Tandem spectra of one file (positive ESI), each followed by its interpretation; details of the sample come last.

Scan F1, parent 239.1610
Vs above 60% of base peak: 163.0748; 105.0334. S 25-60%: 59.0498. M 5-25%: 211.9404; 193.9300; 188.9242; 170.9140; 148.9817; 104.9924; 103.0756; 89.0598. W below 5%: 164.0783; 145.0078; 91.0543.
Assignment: Ion formula probably C12H24NaO3+. Another ion of the same compound would help confirm this. Retention 140 s.

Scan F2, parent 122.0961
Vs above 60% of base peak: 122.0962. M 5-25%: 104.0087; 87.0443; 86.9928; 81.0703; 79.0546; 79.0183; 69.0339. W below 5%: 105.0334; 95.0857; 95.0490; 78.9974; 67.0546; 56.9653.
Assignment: Ion formula probably C8H12N+. Retention 139 s.

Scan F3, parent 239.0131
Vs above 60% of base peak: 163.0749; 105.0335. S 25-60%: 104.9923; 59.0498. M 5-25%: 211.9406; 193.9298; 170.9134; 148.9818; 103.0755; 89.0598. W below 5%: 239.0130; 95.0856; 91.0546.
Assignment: No formula scored well. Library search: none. Retention 135 s.

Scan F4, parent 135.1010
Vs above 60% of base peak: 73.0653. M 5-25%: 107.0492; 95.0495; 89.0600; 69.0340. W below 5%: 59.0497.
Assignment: [M+H]+ of C6H14O3, probably 2-(2-Ethoxyethoxy)ethanol, CCOCCOCCO. Class: Organooxygen compounds. (p = 0.77). Retention 136 s.
Peak assignments: 59.0497 C3H7O+ (C3H8O2 lost); 69.0340 C4H5O+ (C2H10O2 lost); 73.0653 C4H9O+ (C2H6O2 lost); 89.0600 C4H9O2+ (C2H6O lost)
Possible structures for C6H14O3 [M+H]+ (probability): 2-(2-Ethoxyethoxy)ethanol, CCOCCOCCO (0.77); something else (0.23)

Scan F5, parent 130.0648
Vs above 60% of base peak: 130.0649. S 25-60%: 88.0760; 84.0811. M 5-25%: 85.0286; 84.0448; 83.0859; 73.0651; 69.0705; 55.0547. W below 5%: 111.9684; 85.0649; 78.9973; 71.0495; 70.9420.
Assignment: Ion formula probably C9H8N+. The call may need more than this one scan. Retention 144 s.

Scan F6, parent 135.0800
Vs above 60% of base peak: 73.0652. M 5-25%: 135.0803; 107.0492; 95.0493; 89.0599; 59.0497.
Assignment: Ion formula C9H11O+; adduct and structure open. Retention 144 s.

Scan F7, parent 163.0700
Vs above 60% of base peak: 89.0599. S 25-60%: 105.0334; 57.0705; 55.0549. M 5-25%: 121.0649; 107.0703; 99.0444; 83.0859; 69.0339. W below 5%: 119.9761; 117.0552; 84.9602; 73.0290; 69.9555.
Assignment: Small ions: 107.0703 C4H11O3+, 89.0599 C4H9O2+. No formula scored well. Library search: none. Retention 144 s.

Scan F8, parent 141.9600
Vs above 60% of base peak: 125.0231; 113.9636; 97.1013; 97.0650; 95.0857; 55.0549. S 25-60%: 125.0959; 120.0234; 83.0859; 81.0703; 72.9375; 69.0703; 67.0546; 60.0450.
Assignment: No formula scored well. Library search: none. Retention 142 s.

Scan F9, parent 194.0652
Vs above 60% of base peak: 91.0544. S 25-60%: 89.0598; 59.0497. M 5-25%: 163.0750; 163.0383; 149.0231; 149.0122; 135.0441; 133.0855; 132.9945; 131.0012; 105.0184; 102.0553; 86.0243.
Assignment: Ion formula probably C6H12NO6+. Retention 140 s.

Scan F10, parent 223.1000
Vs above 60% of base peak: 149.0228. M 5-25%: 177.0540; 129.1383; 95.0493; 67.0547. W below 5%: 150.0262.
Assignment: Small ions: 67.0547 C5H7+. No formula scored well. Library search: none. Retention 140 s.

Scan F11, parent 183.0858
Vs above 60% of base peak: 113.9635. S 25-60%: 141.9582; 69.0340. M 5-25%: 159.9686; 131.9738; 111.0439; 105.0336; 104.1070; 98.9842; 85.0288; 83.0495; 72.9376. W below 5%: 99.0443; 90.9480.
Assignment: Ion formula C6H15O6+; adduct and structure open. Some main peaks are unassigned, so the spectrum may be mixed. Retention 142 s.

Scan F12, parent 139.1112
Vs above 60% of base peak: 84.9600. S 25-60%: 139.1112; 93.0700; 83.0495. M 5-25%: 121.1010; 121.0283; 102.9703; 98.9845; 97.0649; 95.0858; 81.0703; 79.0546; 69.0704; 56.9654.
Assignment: Ion formula C9H15O+; adduct and structure open. (p = 1.00). Retention 142 s.
Peak assignments: 69.0704 C5H9+ (C4H6O lost); 79.0546 C6H7+ (C3H8O lost); 81.0703 C6H9+ (C3H6O lost); 83.0495 C5H7O+ (C4H8 lost); 93.0700 C7H9+ (C2H6O lost); 95.0858 C7H11+ (C2H4O lost); 97.0649 C6H9O+ (C3H6 lost); 121.1010 C9H13+ (H2O lost); 139.1112 C9H15O+ precursor
Possible structures for C9H14O [M+H]+ (probability): Trans,cis-2,6-Nonadienal, CCC=CCCC=CC=O (0.14); 7-methyloct-6-en-1-yn-3-ol, C#CC(O)CCC=C(C)C (0.05); CC(C)C1C=CC(=O)CC1 (0.05); something else (0.76)

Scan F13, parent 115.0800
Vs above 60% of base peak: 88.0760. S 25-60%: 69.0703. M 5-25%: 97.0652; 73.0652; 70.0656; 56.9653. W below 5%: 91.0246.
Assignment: No formula scored well. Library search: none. Retention 144 s.

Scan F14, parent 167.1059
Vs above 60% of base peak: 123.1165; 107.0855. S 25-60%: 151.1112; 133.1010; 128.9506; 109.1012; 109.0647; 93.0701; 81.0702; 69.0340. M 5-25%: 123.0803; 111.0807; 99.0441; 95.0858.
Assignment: C10H15O2+; most likely C10H14O2 as [M+H]+. No structure assigned. (p = 0.75). Retention 140 s.
Peak assignments: 69.0340 C4H5O+ (C6H10O lost); 81.0702 C6H9+ (C4H6O2 lost); 93.0701 C7H9+ (C3H6O2 lost); 95.0858 C7H11+ (C3H4O2 lost); 99.0441 C5H7O2+ (C5H8 lost); 107.0855 C8H11+ (C2H4O2 lost); 109.0647 C7H9O+ (C3H6O lost); 109.1012 C8H13+ (C2H2O2 lost); 111.0807 C7H11O+ (C3H4O lost); 123.0803 C8H11O+ (C2H4O lost); 123.1165 C9H15+ (CO2 lost)
Possible structures for C10H14O2 [M+H]+ (probability): Nepetalactone, CC1=COC(=O)C2C(C)CCC12 (0.07); Wine lactone, CC1=CC2OC(=O)C(C)C2CC1 (0.04); something else (0.89)

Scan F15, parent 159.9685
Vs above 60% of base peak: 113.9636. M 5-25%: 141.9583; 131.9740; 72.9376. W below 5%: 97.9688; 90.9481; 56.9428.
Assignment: Likely inorganic or metal-containing ion. (p = 0.80). Retention 135 s.

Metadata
Organisms in the study include: Bacteria, Fungi
Instrument: Q Exactive Plus
Preparation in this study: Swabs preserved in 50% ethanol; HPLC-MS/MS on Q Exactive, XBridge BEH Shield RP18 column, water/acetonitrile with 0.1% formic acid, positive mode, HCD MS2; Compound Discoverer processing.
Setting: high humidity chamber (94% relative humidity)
Material: building material coupon swab
Project: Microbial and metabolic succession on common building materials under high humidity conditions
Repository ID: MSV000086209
